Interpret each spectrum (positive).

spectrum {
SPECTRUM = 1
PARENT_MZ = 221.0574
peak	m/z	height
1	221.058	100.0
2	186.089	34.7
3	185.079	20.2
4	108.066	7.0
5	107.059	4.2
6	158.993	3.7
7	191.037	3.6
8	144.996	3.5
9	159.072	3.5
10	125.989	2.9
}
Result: The ion is C10H10ClN4+. A better scan would help confirm this. RT = 78 s

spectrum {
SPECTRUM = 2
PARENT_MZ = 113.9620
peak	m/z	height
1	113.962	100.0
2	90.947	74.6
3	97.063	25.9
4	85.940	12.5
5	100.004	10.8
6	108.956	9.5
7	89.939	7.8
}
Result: Reads as inorganic or metal-containing ion. A better scan would help confirm this. Confidence 0.52. RT = 94 s

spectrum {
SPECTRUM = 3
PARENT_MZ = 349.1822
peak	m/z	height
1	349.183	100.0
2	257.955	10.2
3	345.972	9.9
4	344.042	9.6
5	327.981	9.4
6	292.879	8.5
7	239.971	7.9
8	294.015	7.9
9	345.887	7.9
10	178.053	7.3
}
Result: Best ion formula, uncertain: C14H30NaO8+. Another ion of the same compound would help confirm this. RT = 98 s

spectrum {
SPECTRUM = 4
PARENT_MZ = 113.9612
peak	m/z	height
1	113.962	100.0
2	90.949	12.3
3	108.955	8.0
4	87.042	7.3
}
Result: Reads as inorganic or metal-containing ion. Confidence 0.80. RT = 119 s

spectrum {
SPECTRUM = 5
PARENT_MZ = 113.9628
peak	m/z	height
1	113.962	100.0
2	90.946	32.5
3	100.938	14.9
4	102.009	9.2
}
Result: Probably not a sample metabolite as such: iron adduct ion, FeC2H4NO+. A better scan would help confirm this. Confidence 0.90. RT = 128 s

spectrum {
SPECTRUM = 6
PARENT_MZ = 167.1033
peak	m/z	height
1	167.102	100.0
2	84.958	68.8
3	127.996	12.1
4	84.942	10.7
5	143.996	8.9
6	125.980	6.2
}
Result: Best ion formula, uncertain: C6H11N6+. A better scan would help confirm this. RT = 132 s

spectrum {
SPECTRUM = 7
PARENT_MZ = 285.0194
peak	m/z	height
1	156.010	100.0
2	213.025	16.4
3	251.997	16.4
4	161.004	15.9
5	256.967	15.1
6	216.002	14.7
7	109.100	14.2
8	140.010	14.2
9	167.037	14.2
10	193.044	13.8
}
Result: Tentatively Sulfachloropyridazine, Nc1ccc(S(=O)(=O)Nc2ccc(Cl)nn2)cc1 (C10H9ClN4O2S, [M+H]+). Class: Benzene and substituted derivatives. Confidence 0.56. RT = 137 s.
Candidates for C10H9ClN4O2S [M+H]+, with the chance of each: Sulfachloropyridazine, Nc1ccc(S(=O)(=O)Nc2ccc(Cl)nn2)cc1 (0.56) | Sulfaclozine, Nc1ccc(S(=O)(=O)Nc2cncc(Cl)n2)cc1 (0.20) | other (0.24)
Peaks: m/z 193.044 C9H9N2OS+ (CHClN2O lost) | m/z 213.025 C9H10ClN2S+ (CN2O2 lost)

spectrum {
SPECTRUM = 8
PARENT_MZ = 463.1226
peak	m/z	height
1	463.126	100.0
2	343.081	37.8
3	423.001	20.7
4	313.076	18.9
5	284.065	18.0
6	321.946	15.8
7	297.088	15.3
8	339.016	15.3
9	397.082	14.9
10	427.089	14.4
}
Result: Best ion formula, uncertain: C22H23O11+. RT = 148 s

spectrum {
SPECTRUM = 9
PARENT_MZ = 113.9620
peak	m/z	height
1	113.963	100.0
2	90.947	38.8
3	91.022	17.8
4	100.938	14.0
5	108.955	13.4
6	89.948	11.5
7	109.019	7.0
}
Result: Reads as inorganic or metal-containing ion. A better scan would help confirm this. Confidence 0.60. RT = 159 s

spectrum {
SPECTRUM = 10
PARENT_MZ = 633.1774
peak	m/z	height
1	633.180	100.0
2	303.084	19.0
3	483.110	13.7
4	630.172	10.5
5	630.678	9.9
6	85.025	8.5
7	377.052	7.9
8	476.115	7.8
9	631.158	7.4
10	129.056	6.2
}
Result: Best ion formula, uncertain: C28H34NaO15+. Confidence 0.67. RT = 165 s.
Peaks: m/z 85.025 C2H6NaO2+ | m/z 633.180 C28H34NaO15+ (precursor)

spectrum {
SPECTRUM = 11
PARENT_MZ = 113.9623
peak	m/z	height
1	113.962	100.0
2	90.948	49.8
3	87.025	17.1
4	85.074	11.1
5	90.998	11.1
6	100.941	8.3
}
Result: Probably not a sample metabolite as such: iron adduct ion, FeC2H4NO+. A better scan would help confirm this. Confidence 0.81. RT = 184 s

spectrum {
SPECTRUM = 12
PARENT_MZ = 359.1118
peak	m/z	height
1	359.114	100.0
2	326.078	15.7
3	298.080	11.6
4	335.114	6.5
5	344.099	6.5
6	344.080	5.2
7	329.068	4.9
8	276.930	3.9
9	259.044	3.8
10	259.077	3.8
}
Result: Likely formula C19H18O7 ([M+H]+, ion C19H19O7+). RT = 241 s

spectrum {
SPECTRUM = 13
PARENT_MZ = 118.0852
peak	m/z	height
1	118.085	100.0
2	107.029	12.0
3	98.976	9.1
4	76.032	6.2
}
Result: Best ion formula, uncertain: C5H12NO2+. A better scan would help confirm this. RT = 248 s

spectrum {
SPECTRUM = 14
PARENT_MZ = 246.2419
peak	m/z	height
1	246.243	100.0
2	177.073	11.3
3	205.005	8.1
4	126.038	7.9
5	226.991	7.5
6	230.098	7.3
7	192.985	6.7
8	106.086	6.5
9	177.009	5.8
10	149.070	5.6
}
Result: Best ion formula, uncertain: C14H32NO2+. RT = 253 s

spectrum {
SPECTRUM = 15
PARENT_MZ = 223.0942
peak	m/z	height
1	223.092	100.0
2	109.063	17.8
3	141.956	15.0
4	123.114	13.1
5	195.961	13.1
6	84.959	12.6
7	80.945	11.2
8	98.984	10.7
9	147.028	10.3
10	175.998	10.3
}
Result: The ion is C10H16NaO4+. Another ion of the same compound would help confirm this. RT = 274 s

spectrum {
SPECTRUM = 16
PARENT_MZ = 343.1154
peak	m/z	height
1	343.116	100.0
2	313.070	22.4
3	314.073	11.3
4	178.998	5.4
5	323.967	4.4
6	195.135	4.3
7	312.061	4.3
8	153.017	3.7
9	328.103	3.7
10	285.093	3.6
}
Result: Best ion formula, uncertain: C17H20NaO6+. RT = 292 s

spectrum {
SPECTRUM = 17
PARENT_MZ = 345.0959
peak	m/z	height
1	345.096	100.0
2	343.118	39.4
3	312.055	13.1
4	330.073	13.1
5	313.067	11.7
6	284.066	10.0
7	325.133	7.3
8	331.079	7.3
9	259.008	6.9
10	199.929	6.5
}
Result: Likely formula C18H16O7 ([M+H]+, ion C18H17O7+). RT = 295 s

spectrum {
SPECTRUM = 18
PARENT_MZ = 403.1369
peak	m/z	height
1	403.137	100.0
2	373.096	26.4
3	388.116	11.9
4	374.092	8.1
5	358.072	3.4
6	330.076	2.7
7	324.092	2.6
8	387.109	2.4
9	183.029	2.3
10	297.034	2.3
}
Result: The ion is C21H23O8+. RT = 313 s

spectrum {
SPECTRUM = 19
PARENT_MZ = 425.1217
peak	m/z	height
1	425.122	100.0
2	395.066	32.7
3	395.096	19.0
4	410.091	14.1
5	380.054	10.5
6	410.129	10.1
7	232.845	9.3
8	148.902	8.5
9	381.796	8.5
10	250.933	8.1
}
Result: Likely formula C21H22O8 ([M+Na]+, ion C21H22NaO8+). RT = 314 s

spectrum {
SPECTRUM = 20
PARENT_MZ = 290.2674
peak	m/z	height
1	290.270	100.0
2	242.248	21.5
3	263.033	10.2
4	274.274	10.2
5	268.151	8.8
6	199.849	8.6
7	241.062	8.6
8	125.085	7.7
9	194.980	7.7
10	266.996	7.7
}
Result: Best ion formula, uncertain: C16H36NO3+. A better scan would help confirm this. RT = 326 s

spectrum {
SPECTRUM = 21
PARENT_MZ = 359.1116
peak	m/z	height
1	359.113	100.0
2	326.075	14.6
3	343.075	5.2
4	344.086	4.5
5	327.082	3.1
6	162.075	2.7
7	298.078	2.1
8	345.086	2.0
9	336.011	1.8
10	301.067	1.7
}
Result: Likely formula C19H18O7 ([M+H]+, ion C19H19O7+). RT = 337 s

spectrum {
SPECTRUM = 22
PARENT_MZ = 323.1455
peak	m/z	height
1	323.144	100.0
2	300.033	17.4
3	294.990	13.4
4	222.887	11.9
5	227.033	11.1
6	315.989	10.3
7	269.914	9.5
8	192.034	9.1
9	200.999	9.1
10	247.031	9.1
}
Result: Best ion formula, uncertain: C15H24NaO6+. Another ion of the same compound would help confirm this. RT = 355 s

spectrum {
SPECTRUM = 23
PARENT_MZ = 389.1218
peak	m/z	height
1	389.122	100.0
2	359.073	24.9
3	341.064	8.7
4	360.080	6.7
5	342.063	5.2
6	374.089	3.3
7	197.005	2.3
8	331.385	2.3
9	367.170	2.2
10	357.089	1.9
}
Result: Tentatively 5-Demethylnobiletin, COc1ccc(-c2cc(=O)c3c(O)c(OC)c(OC)c(OC)c3o2)cc1OC or a related isomer (C20H20O8, [M+H]+). Class: Flavonoids. Confidence 0.58. RT = 362 s.
Candidates for C20H20O8 [M+H]+, with the chance of each: 4'-hydroxy-3',5,6,7,8-pentamethoxyflavone, COc1cc(-c2cc(=O)c3c(OC)c(OC)c(OC)c(OC)c3o2)ccc1O (0.04) | UNII-8YB4C23QVN, COc1ccc(-c2cc(=O)c3c(OC)c(OC)c(O)c(OC)c3o2)cc1OC (0.04) | 5-Demethylnobiletin, COc1ccc(-c2cc(=O)c3c(O)c(OC)c(OC)c(OC)c3o2)cc1OC (0.03) | other (0.89)
Peaks: m/z 341.064 C18H13O7+ (C2H8O lost) | m/z 359.073 C18H15O8+ (C2H6 lost) | m/z 389.122 C20H21O8+ (precursor)

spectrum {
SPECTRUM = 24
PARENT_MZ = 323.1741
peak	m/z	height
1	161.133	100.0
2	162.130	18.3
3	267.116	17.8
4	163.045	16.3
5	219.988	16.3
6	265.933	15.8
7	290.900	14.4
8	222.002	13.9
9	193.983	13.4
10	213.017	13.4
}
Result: Best ion formula, uncertain: C20H23N2O2+. A better scan would help confirm this. Much of the strong signal is not assigned to this ion. RT = 402 s

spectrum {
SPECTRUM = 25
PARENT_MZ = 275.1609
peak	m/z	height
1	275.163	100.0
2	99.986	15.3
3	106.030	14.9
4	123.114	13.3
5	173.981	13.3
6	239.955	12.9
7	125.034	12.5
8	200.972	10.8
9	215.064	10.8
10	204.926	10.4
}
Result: The ion is C15H24NaO3+. Another ion of the same compound would help confirm this. RT = 427 s

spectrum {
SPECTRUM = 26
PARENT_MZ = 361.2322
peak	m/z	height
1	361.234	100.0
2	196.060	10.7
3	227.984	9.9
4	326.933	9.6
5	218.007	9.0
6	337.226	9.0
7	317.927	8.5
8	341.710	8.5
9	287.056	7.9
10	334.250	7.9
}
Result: Best ion formula, uncertain: C20H34NaO4+. A better scan would help confirm this. RT = 474 s

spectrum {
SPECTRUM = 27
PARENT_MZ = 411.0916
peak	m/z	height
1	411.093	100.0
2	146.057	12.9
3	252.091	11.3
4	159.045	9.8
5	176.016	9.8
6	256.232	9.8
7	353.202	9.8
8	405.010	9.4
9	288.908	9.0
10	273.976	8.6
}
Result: Best ion formula, uncertain: C22H16N2NaO5+. A better scan would help confirm this. RT = 480 s

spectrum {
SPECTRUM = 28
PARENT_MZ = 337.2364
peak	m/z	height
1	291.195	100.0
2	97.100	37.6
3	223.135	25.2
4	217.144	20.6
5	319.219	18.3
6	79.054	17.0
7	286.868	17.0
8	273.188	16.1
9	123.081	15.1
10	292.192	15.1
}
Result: Likely formula C20H32O4 ([M+H]+, ion C20H33O4+). Confidence 0.82. RT = 500 s.
Candidates for C20H32O4 [M+H]+, with the chance of each: CCC(C)C(=O)OC1CC2CC(C(=O)OC3(C)CCCCC3)C1C2 (0.07) | other (0.93)
Peaks: m/z 79.054 C6H7+ | m/z 97.100 C7H13+ | m/z 123.081 C8H11O+ | m/z 217.144 C11H21O4+ | m/z 291.195 C18H27O3+ (C2H6O lost)

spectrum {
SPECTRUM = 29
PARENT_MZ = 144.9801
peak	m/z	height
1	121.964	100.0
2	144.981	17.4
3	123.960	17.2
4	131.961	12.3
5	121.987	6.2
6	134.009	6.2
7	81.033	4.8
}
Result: Best ion formula, uncertain: C2H7ClO3P+. A better scan would help confirm this. Much of the strong signal is not assigned to this ion. RT = 523 s

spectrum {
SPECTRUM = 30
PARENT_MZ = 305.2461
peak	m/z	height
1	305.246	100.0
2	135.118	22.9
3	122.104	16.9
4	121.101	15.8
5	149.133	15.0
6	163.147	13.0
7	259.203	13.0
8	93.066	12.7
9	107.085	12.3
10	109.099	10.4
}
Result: The ion is C20H33O2+. RT = 526 s

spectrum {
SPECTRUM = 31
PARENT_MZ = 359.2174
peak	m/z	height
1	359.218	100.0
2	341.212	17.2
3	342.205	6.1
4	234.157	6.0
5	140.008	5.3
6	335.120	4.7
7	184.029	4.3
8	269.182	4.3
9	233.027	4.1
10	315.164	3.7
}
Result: Best ion formula, uncertain: C20H32NaO4+. A better scan would help confirm this. RT = 533 s

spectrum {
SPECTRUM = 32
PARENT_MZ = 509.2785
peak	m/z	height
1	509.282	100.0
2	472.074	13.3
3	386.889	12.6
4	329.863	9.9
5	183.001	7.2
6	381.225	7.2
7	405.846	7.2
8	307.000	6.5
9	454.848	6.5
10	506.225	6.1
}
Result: Best ion formula, uncertain: C29H43NaO4P+. Another ion of the same compound would help confirm this. RT = 538 s

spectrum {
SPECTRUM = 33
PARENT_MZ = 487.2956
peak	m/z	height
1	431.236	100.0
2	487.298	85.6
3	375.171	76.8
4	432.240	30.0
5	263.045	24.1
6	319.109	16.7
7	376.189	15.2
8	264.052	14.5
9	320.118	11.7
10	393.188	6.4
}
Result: Tentatively CC(C)(C)c1cc2c(c(C(C)(C)C)c1)OP(=O)(O)Oc1c(cc(C(C)(C)C)cc1C(C)(C)C)C2 (C29H43O4P, [M+H]+). Confidence 0.53. RT = 539 s.
Candidates for C29H43O4P [M+H]+, with the chance of each: CC(C)(C)c1cc2c(c(C(C)(C)C)c1)OP(=O)(O)Oc1c(cc(C(C)(C)C)cc1C(C)(C)C)C2 (0.53) | COP1(=O)Oc2c(cc(C(C)(C)C)cc2C(C)(C)C)-c2cc(C(C)(C)C)cc(C(C)(C)C)c2O1 (0.03) | CC(C)(C)c1cc(C(C)(C)C)c2cc1Cc1cc(c(C(C)(C)C)cc1C(C)(C)C)OP(=O)(O)O2 (0.03) | other (0.41)
Peaks: m/z 263.045 C13H12O4P+ | m/z 319.109 C17H20O4P+ | m/z 375.171 C21H28O4P+ | m/z 431.236 C25H36O4P+ (C4H8 lost) | m/z 487.298 C29H44O4P+ (precursor)

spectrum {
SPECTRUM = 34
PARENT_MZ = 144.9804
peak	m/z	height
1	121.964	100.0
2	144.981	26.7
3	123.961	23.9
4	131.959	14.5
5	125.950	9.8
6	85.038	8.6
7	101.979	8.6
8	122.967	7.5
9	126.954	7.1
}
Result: Reads as inorganic or metal-containing ion. Confidence 0.80. RT = 546 s

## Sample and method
Organism or sample type: Citrus sinensis
Mass spectrometer: maXis 4G
Preparation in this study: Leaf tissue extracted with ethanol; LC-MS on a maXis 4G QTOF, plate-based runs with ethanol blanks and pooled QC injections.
Strain: Valencia orange
Material: leaf
Extract: ethanol
Data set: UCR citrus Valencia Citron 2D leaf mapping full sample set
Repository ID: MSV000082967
